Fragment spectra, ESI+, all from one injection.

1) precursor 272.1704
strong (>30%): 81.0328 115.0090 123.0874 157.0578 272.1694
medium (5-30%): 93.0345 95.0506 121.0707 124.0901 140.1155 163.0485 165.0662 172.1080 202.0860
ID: Small ions: 172.1080 C7H14N3O2+. It comes off at 21 s.

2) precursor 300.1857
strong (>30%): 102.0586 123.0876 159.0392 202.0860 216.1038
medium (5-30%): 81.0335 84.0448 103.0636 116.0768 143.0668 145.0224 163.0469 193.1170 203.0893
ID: Small ions: 84.0448 C4H6NO+, 81.0335 C5H5O+. It comes off at 21 s.

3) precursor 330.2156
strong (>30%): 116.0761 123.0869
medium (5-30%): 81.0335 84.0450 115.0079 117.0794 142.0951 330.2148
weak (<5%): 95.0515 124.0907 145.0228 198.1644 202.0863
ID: Small ions: 84.0450 C4H6NO+, 81.0335 C5H5O+. It comes off at 23 s.

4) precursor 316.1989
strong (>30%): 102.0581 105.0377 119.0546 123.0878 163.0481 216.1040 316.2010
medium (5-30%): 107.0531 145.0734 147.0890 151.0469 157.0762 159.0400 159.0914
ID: No confident match or formula. It comes off at 24 s.

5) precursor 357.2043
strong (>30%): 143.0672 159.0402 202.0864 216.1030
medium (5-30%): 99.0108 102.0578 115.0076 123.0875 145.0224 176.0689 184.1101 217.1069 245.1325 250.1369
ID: No annotation. It comes off at 27 s.

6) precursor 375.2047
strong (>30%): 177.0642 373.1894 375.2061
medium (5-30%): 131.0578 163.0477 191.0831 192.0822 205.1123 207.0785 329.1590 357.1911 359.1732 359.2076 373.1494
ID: No annotation. It comes off at 69 s.

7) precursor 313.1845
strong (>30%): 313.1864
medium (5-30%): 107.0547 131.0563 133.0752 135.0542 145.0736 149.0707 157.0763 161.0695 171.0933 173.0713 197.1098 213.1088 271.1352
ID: Unassigned. It comes off at 151 s.

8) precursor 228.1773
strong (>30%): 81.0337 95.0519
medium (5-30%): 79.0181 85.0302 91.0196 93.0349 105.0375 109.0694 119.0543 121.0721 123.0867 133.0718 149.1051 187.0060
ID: Not annotated. It comes off at 190 s.

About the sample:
MS platform: maXis
This injection: run type: blank; method: C18 reverse phase, ESI positive, maXis
Dataset: Sarcophyton coral samples from Palau
